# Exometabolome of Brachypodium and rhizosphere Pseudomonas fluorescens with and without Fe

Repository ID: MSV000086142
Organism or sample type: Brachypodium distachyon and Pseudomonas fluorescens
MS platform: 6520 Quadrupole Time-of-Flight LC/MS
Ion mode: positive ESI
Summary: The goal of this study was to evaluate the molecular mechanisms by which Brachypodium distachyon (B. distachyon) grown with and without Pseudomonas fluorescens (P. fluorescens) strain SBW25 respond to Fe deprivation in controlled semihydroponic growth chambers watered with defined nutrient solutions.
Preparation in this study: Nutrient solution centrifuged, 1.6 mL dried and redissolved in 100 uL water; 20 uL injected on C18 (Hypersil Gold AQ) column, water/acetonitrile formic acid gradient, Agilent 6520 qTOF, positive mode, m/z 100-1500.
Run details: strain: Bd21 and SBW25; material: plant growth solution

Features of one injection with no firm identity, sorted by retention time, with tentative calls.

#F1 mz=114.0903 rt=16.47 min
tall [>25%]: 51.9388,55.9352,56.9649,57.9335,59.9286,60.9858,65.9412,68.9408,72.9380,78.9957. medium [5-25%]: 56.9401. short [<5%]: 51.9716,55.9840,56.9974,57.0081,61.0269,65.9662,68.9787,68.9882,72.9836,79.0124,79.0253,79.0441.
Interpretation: Likely inorganic or metal-containing ion.

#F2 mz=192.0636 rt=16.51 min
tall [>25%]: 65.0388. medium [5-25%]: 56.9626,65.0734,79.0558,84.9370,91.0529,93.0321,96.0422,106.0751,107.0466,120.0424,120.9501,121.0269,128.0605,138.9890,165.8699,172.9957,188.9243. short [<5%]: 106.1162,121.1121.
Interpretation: C10H10NO3+; most likely C10H9NO3 as [M+H]+. No structure assigned.
Candidates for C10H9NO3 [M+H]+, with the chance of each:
0.11 OCc1cc(-c2ccccc2O)on1 (in silico)
0.89 not listed

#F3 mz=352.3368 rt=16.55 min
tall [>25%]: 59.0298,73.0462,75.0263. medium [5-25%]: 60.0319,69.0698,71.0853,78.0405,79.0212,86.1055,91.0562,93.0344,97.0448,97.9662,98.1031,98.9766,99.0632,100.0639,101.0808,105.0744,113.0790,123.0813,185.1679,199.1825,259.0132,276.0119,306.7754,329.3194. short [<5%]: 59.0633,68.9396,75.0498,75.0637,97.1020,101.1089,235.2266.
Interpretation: Fragments with one fitting formula: 101.0808 C3H9N4+, 71.0853 C5H11+, 69.0698 C5H9+. Formula: undetermined. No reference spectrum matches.
